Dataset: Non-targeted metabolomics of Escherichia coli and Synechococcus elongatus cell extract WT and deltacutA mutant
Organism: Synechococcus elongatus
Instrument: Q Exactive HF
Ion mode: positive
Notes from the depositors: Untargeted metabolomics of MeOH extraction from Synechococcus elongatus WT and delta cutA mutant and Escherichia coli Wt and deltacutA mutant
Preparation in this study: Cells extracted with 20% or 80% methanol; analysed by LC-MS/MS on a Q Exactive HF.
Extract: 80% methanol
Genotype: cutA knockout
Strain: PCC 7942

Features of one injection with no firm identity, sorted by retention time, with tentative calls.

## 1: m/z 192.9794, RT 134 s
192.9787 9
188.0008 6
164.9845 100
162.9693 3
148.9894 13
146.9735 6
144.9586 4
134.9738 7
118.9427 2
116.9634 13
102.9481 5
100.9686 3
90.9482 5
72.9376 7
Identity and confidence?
Likely inorganic or metal-containing ion. Confidence 0.80.

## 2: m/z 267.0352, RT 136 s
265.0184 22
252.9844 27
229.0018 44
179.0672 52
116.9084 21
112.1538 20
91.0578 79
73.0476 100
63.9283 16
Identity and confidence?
Likely siloxane background ion. A better scan would help confirm this. Confidence 0.93.

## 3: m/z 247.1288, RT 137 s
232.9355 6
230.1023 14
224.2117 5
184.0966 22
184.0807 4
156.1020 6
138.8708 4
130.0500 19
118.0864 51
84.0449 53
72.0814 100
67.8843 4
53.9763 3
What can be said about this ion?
[M+H]+ of C10H18N2O5, probably gamma-glutamylvaline, CC(C)C(NC(=O)CCC(N)C(=O)O)C(=O)O. Class: Carboxylic acids and derivatives. Confidence 0.70.
Structure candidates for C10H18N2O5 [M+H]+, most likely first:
gamma-glutamylvaline, CC(C)C(NC(=O)CCC(N)C(=O)O)C(=O)O: 0.70
2-amino-5-[[(1S)-1-carboxybutyl]amino]-5-oxopentanoic acid, CCCC(NC(=O)CCC(N)C(=O)O)C(=O)O: 0.04
not listed: 0.26
Fragment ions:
m/z 230.1023 C10H16NO5+ (loss of NH3)
m/z 184.0966 C9H14NO3+ (loss of CH5NO2)
m/z 156.1020 C8H14NO2+ (loss of C2H5NO3)
m/z 130.0500 C5H8NO3+
m/z 118.0864 C5H12NO2+
m/z 84.0449 C4H6NO+
m/z 72.0814 C4H10N+ valine immonium

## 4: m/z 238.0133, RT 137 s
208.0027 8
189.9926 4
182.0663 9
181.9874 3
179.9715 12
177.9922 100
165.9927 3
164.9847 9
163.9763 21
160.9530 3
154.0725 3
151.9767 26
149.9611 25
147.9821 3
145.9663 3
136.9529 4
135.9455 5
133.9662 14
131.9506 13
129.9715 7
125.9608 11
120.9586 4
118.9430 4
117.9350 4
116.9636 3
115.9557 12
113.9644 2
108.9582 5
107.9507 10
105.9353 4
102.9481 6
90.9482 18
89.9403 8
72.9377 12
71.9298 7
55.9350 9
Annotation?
Likely inorganic or metal-containing ion. Confidence 0.80.

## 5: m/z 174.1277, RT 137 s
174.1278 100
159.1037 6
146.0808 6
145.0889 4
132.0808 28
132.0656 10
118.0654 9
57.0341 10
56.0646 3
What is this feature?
[M+H]+ of C12H15N, probably 2,2,4-Trimethyl-1,2-dihydroquinoline, CC1=CC(C)(C)Nc2ccccc21. Confidence 0.82.
Structure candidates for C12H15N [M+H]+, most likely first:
2,2,4-Trimethyl-1,2-dihydroquinoline, CC1=CC(C)(C)Nc2ccccc21: 0.82
not listed: 0.18
Fragment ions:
m/z 174.1278 C12H16N+ (precursor)
m/z 159.1037 C11H13N+•
m/z 145.0889 C10H11N+•
m/z 132.0808 C9H10N+ (loss of C3H6)
m/z 118.0654 C8H8N+ (loss of C4H8)

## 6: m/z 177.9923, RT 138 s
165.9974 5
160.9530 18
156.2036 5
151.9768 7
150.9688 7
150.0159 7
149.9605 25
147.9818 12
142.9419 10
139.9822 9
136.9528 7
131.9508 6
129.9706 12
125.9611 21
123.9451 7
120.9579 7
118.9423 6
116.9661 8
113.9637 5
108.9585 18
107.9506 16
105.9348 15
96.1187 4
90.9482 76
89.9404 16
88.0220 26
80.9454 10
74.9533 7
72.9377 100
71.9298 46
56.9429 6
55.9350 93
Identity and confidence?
Likely inorganic or metal-containing ion. Confidence 0.80.

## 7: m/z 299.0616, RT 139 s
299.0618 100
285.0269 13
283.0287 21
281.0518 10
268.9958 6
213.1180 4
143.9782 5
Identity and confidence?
Likely metal adduct ion. Confidence 0.52.

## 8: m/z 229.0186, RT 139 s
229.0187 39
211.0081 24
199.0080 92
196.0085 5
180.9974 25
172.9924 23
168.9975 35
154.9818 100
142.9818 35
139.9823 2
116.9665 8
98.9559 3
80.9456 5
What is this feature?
Losses from the precursor: H2O to 211.0081, CH2O to 199.0080, C2H4O2 to 168.9975.

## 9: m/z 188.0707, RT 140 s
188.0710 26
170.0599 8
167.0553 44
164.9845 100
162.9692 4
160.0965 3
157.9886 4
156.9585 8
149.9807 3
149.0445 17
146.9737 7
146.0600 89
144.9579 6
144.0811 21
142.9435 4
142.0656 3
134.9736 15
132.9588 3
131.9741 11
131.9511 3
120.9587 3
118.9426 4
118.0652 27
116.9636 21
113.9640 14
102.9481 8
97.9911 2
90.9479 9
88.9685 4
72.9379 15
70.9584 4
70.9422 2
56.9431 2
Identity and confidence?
Ion formula probably C11H10NO2+. Possibly formed in the source. Much of the strong signal is not assigned to this ion.

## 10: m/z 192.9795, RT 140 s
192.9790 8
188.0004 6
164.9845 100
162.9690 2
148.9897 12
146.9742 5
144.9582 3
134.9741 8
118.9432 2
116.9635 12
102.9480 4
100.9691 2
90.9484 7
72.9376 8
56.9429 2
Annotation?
Likely inorganic or metal-containing ion. Confidence 0.80.

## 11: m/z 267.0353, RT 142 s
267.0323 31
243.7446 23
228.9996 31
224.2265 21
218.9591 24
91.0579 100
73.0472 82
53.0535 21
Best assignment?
Likely metal adduct ion. Confidence 0.88.

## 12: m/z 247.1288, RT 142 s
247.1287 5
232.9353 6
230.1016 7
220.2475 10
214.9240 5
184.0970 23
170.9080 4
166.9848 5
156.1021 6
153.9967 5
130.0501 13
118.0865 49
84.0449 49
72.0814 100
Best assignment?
[M+H]+ of C10H18N2O5, probably gamma-glutamylvaline, CC(C)C(NC(=O)CCC(N)C(=O)O)C(=O)O. Confidence 0.70.
Structure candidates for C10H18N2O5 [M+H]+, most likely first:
gamma-glutamylvaline, CC(C)C(NC(=O)CCC(N)C(=O)O)C(=O)O: 0.70
2-amino-5-[[(1S)-1-carboxybutyl]amino]-5-oxopentanoic acid, CCCC(NC(=O)CCC(N)C(=O)O)C(=O)O: 0.04
not listed: 0.26
Fragment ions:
m/z 247.1287 C10H19N2O5+ (precursor)
m/z 184.0970 C9H14NO3+ (loss of CH5NO2)
m/z 156.1021 C8H14NO2+ (loss of C2H5NO3)
m/z 130.0501 C5H8NO3+
m/z 118.0865 C5H12NO2+
m/z 84.0449 C4H6NO+
m/z 72.0814 C4H10N+ valine immonium

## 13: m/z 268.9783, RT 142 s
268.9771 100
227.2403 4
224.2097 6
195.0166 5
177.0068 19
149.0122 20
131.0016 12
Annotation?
Likely siloxane background ion. A better scan would help confirm this. Confidence 0.93.

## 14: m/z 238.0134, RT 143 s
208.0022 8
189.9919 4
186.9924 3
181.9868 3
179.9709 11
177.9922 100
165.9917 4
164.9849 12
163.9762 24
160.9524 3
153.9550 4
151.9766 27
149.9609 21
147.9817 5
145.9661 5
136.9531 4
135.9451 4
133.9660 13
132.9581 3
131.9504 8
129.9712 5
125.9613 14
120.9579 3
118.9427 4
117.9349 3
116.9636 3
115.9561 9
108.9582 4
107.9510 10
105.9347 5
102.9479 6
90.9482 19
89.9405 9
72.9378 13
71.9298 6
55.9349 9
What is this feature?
Likely inorganic or metal-containing ion. Confidence 0.80.

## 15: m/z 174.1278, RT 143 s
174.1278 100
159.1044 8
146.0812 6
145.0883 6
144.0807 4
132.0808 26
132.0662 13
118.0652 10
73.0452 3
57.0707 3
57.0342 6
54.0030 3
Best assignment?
[M+H]+ of C12H15N, probably 2,2,4-Trimethyl-1,2-dihydroquinoline, CC1=CC(C)(C)Nc2ccccc21. Confidence 0.82.
Structure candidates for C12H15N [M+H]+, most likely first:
2,2,4-Trimethyl-1,2-dihydroquinoline, CC1=CC(C)(C)Nc2ccccc21: 0.82
not listed: 0.18
Fragment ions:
m/z 174.1278 C12H16N+ (precursor)
m/z 159.1044 C11H13N+•
m/z 145.0883 C10H11N+•
m/z 144.0807 C10H10N+ (loss of C2H6)
m/z 132.0808 C9H10N+ (loss of C3H6)
m/z 118.0652 C8H8N+ (loss of C4H8)
m/z 57.0707 C4H9+
